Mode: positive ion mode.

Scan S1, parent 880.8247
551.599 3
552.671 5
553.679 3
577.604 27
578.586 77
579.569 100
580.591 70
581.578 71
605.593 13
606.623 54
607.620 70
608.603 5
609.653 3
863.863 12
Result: Best ion formula, uncertain: C55H108NO6+. The selected precursor is its M+2 isotope peak. RT = 29.0 min

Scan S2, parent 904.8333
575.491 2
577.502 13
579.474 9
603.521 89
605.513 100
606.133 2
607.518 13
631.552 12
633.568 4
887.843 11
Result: Composition C57H110NO6+; not identified further. A better scan would help confirm this. RT = 29.0 min

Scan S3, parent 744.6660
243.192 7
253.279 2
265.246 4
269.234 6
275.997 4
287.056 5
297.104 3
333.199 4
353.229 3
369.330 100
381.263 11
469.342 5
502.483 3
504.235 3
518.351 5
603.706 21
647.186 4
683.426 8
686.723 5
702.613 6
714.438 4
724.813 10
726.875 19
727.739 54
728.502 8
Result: Best ion formula, uncertain: C51H86NO2+. A better scan would help confirm this. Some main peaks are unassigned, so the spectrum may be mixed. RT = 29.0 min

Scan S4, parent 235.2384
118.123 100 C6H16NO+
132.139 6 C7H18NO+
Result: Best ion formula, uncertain: C12H31N2O2+. RT = 29.1 min

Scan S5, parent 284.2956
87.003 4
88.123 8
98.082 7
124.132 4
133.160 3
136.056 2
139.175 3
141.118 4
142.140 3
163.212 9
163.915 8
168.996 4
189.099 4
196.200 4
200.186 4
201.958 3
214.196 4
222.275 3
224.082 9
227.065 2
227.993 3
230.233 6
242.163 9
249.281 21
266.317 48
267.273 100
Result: Best ion formula, uncertain: C18H38NO+. RT = 29.2 min

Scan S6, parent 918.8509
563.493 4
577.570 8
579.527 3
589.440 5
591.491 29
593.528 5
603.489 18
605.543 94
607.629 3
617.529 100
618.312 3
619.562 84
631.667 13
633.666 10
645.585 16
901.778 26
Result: Composition C58H112NO6+; not identified further. RT = 29.2 min

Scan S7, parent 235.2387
118.123 100 C6H16NO+
132.139 8 C7H18NO+
Result: Best ion formula, uncertain: C12H31N2O2+. RT = 29.5 min

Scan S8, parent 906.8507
577.547 6
579.555 15
605.576 100
606.200 4
607.604 33 C40H79O3+
633.638 13
889.773 5
Result: Best ion formula, uncertain: C57H112NO6+. Likely class: Glycerolipids. A better scan would help confirm this. RT = 29.5 min

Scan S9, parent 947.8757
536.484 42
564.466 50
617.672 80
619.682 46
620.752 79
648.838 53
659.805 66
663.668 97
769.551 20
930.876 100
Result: Best ion formula, uncertain: C59H115N2O6+. This ion alone may not settle the call. RT = 29.6 min

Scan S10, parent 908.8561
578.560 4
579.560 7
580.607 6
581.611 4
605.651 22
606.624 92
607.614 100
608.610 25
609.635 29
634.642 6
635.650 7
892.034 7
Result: Composition C57H112NO6+; not identified further. The selected precursor is its M+2 isotope peak. RT = 29.6 min

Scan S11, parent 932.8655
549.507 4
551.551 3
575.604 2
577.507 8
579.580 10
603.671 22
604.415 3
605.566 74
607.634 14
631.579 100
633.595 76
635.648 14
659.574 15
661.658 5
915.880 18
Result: Composition C59H114NO6+; not identified further. RT = 29.7 min

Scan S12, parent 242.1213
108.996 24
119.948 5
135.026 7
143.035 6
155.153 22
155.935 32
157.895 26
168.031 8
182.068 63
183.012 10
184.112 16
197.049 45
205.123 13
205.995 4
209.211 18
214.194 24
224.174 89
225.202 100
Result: Best ion formula, uncertain: C12H20NO2S+. A better scan would help confirm this. Some main peaks are unassigned, so the spectrum may be mixed. RT = 29.9 min

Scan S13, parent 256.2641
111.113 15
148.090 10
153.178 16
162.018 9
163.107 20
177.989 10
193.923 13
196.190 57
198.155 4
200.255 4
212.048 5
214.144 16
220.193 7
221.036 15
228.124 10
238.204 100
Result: Best ion formula, uncertain: C16H34NO+. A better scan would help confirm this. Some main peaks are unassigned, so the spectrum may be mixed. RT = 29.9 min

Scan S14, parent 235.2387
118.123 100 C6H16NO+
132.139 7 C7H18NO+
235.240 2 precursor
Result: Best ion formula, uncertain: C12H31N2O2+. RT = 30.2 min

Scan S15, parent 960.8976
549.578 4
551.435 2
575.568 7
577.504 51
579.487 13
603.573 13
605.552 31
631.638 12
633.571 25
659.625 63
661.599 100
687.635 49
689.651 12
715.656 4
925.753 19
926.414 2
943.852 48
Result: Composition C61H118NO6+; not identified further. RT = 30.2 min

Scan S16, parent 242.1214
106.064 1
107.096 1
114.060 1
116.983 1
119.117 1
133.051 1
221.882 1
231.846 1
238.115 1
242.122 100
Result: Best ion formula, uncertain: C12H20NO2S+. A better scan would help confirm this. RT = 30.3 min

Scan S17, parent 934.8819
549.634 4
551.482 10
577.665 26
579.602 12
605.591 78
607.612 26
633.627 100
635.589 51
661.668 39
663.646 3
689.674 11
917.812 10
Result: Composition C59H116NO6+; not identified further. RT = 30.3 min

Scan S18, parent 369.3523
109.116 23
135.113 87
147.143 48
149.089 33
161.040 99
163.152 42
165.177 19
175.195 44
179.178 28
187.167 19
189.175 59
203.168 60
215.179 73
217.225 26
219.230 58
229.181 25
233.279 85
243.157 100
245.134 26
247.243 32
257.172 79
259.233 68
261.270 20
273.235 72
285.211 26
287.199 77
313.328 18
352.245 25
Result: Composition C27H45+; not identified further. A better scan would help confirm this. Some main peaks are unassigned, so the spectrum may be mixed. RT = 30.3 min

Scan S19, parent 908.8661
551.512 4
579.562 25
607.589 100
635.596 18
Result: Composition C57H114NO6+; not identified further. RT = 30.4 min

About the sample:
Sample origin: Homo sapiens
MS platform: LTQ Orbitrap Velos
Preparation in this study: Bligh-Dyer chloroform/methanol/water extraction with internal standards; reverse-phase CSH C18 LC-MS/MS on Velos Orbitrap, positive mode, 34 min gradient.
Treatment: mock infection
Strain: HEK293T-ACE2
Material: cells
Project: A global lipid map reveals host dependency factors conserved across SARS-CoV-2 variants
